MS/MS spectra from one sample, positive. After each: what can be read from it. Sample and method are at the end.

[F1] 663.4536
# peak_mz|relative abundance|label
251.045|10|
325.210|7|
327.078|29|C18H16O4P+
383.139|32|C22H24O4P+
439.207|44|
440.210|11|
495.265|81|C30H40O4P+
496.270|31|
497.272|8|
551.331|51|
552.333|21|
607.392|32|C38H56O4P+ loss of C4H8
608.410|14|
663.455|100|precursor
Result: [M+H]+ of C42H63O4P, probably Tris(2,4-di-tert-butylphenyl)phosphate, CC(C)(C)c1ccc(OP(=O)(Oc2ccc(C(C)(C)C)cc2C(C)(C)C)Oc2ccc(C(C)(C)C)cc2C(C)(C)C)c(C(C)(C)C)c1. Class: Organic phosphoric acids and derivatives. Retention 616 s.
Structure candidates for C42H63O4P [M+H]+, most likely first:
- Tris(2,4-di-tert-butylphenyl)phosphate, CC(C)(C)c1ccc(OP(=O)(Oc2ccc(C(C)(C)C)cc2C(C)(C)C)Oc2ccc(C(C)(C)C)cc2C(C)(C)C)c(C(C)(C)C)c1 (80%)
- not listed (20%)

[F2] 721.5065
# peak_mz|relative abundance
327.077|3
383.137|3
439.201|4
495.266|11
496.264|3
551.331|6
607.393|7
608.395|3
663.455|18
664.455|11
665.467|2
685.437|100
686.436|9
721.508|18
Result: Ion formula probably C44H70N2O4P+. Another ion of the same compound would help confirm this. Some main peaks are unassigned, so the spectrum may be mixed. Retention 617 s.

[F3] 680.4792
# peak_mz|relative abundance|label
117.091|30|
327.076|22|C18H16O4P+
337.105|21|
365.136|47|
383.138|23|C22H24O4P+
389.249|15|
439.204|46|C26H32O4P+
495.264|53|C30H40O4P+
551.330|61|C34H48O4P+
607.390|40|C38H56O4P+ loss of C4H11N
608.392|19|
663.455|100|C42H64O4P+ loss of NH3
664.458|45|
677.406|18|
Result: [M+NH4]+ of C42H63O4P, probably Tris(2,4-di-tert-butylphenyl)phosphate, CC(C)(C)c1ccc(OP(=O)(Oc2ccc(C(C)(C)C)cc2C(C)(C)C)Oc2ccc(C(C)(C)C)cc2C(C)(C)C)c(C(C)(C)C)c1. Class: Organic phosphoric acids and derivatives. Retention 617 s.
Structure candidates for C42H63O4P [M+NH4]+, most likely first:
- Tris(2,4-di-tert-butylphenyl)phosphate, CC(C)(C)c1ccc(OP(=O)(Oc2ccc(C(C)(C)C)cc2C(C)(C)C)Oc2ccc(C(C)(C)C)cc2C(C)(C)C)c(C(C)(C)C)c1 (76%)
- not listed (24%)

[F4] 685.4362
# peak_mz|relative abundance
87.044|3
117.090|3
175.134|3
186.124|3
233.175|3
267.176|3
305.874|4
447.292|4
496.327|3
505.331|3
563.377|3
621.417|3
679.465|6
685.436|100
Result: Ion formula probably C42H63NaO4P+. Another ion of the same compound would help confirm this. Retention 619 s.

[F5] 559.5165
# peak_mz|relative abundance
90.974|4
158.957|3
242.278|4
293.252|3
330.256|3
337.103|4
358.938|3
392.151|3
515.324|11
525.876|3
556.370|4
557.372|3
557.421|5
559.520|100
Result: Ion formula C34H68N2NaO2+; adduct and structure open. Another ion of the same compound would help confirm this. Retention 624 s.

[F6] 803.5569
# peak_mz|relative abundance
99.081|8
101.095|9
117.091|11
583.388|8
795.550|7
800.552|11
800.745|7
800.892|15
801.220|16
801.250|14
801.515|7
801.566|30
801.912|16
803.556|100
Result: Small ions: 117.091 C6H13O2+, 99.081 C6H11O+. No confident formula. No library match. Retention 624 s.

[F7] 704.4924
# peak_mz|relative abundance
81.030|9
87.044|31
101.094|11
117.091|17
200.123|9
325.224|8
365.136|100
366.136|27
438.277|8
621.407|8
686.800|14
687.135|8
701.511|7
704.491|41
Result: Small ions: 117.091 C6H13O2+, 87.044 C4H7O2+. No confident formula. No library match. Retention 625 s.

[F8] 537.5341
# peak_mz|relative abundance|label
184.882|2|
226.943|2|
281.251|2|
281.295|11|C18H37N2+
282.280|100|C18H36NO+
283.284|28|
299.266|2|
299.304|12|C18H39N2O+
300.306|5|
301.308|2|
310.311|4|
327.334|3|
496.996|2|
537.533|56|precursor
Result: Tentatively N-[2-(hexadecanoylamino)ethyl]hexadecanamide, CCCCCCCCCCCCCCCC(=O)NCCNC(=O)CCCCCCCCCCCCCCC or a related isomer (C34H68N2O2, [M+H]+). A better scan would help confirm this. Retention 626 s.
Structure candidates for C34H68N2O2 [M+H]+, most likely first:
- N-[2-(hexadecanoylamino)ethyl]hexadecanamide, CCCCCCCCCCCCCCCC(=O)NCCNC(=O)CCCCCCCCCCCCCCC (70%)
- not listed (30%)

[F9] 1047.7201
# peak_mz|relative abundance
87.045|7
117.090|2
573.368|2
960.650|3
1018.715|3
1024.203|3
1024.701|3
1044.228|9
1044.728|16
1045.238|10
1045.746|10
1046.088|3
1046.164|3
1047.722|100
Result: Small ions: 87.045 C4H7O2+. No confident formula. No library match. Retention 627 s.

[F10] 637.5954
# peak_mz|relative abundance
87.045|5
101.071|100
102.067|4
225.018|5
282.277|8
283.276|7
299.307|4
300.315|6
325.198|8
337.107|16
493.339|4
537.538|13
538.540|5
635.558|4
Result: Reads as inorganic or metal-containing ion. A better scan would help confirm this. Retention 627 s.

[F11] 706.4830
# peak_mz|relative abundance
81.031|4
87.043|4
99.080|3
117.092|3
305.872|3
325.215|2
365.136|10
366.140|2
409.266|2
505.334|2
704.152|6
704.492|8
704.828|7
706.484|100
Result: Small ions: 87.043 C4H7O2+. No confident formula. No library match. Retention 630 s.

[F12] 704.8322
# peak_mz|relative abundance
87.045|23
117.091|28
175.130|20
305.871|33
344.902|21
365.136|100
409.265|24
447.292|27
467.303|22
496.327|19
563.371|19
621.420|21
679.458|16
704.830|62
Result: Small ions: 117.091 C6H13O2+, 87.045 C4H7O2+. No confident formula. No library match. Retention 631 s.

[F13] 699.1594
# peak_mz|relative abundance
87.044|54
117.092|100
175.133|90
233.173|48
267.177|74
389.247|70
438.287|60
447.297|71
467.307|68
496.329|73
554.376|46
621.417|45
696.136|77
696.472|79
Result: Small ions: 87.044 C4H7O2+. No confident formula. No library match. Retention 632 s.

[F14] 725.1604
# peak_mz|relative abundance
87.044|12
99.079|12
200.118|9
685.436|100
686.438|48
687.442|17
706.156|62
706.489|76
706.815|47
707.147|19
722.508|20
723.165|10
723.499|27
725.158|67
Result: Losses from the precursor: H2O to 707.147. Small ions: 87.044 C4H7O2+. No confident formula. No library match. Retention 637 s.

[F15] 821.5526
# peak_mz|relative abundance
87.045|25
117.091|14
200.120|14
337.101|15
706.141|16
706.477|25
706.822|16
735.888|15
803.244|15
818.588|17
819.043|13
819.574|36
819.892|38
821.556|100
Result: Small ions: 117.091 C6H13O2+, 87.045 C4H7O2+. No confident formula. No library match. Retention 637 s.

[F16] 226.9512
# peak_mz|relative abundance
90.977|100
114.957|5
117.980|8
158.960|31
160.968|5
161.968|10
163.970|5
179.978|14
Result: Reads as inorganic or metal-containing ion. Retention 638 s.

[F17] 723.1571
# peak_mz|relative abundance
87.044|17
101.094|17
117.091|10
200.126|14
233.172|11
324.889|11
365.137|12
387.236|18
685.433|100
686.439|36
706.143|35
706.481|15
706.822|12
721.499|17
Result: Small ions: 117.091 C6H13O2+, 87.044 C4H7O2+. No confident formula. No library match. Retention 639 s.

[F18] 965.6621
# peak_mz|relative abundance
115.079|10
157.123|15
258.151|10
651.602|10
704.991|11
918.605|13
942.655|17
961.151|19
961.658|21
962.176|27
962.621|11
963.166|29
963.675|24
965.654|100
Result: Small ions: 157.123 C9H17O2+. No confident formula. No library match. Retention 640 s.

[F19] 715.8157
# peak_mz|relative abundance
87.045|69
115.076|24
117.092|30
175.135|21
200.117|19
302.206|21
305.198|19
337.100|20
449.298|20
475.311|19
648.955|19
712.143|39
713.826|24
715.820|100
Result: Small ions: 115.076 C6H11O2+, 87.045 C4H7O2+. No confident formula. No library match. Retention 641 s.

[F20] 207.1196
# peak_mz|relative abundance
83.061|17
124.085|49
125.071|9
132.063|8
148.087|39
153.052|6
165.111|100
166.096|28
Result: No confident formula. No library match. Retention 644 s.

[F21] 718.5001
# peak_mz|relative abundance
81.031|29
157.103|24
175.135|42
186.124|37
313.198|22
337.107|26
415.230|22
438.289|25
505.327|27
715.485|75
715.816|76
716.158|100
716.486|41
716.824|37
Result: No confident formula. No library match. Retention 645 s.

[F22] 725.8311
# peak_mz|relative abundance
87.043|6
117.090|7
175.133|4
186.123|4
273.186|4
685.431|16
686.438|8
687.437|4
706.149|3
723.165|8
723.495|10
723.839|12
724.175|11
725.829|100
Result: Small ions: 87.043 C4H7O2+. No confident formula. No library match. Retention 646 s.

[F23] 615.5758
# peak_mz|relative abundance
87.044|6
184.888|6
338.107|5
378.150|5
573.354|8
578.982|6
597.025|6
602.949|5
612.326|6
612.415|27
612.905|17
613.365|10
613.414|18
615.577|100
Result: Ion formula probably C38H76N2NaO2+. Another ion of the same compound would help confirm this. Retention 647 s.

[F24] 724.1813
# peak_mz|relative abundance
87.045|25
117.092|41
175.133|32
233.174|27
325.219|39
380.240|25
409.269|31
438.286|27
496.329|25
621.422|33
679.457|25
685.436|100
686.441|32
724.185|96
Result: Small ions: 87.045 C4H7O2+. No confident formula. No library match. Retention 649 s.

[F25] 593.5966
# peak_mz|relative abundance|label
90.975|6|
226.951|10|
309.325|23|C20H41N2+
310.310|100|C20H40NO+
311.317|21|
327.340|8|
328.342|7|
554.974|4|
590.066|5|
590.380|9|
591.350|4|
591.491|4|
591.590|5|
593.599|76|precursor
Result: Ion C38H77N2O2+, likely [M+H]+ of C38H76N2O2; structure open. Class: Fatty Acyls. Retention 651 s.
Structure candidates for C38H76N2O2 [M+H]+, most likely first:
- CCCCCCCCCCCCCCCCCC(=O)NCCNC(=O)CCCCCCCCCCCCCCCCC (48%)
- CC(C)CCCCCCCCCCCCCCC(=O)NCCNC(=O)CCCCCCCCCCCCCCC(C)C (9%)
- not listed (43%)

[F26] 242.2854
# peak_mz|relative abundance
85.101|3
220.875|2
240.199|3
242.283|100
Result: Ion formula probably C16H36N+. Retention 652 s.

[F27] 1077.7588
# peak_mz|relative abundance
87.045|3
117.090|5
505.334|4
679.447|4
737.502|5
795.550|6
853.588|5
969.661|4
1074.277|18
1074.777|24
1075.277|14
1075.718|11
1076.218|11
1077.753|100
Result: Small ions: 87.045 C4H7O2+. No confident formula. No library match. Retention 654 s.

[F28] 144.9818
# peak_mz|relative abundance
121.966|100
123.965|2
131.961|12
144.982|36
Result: Reads as inorganic or metal-containing ion. Retention 661 s.

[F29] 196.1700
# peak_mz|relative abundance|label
85.064|5|C5H9O+
85.945|3|
98.981|3|
99.081|10|C6H11O+ loss of C6H11N
111.112|2|
113.096|2|C7H13O+ loss of C5H9N
137.135|5|
154.161|11|
154.966|3|
155.144|20|C10H19O+ loss of C2H3N
172.919|2|
190.924|8|
190.963|2|
196.170|100|precursor
Result: Ion formula C12H22NO+; adduct and structure open. A better scan would help confirm this. Retention 663 s.

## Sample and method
Organism or sample type: Homo sapiens
Instrument: maXis
Material: feces
Study: Danone fermentation study
Keywords: fecal, fermentation, fermented foods
MassIVE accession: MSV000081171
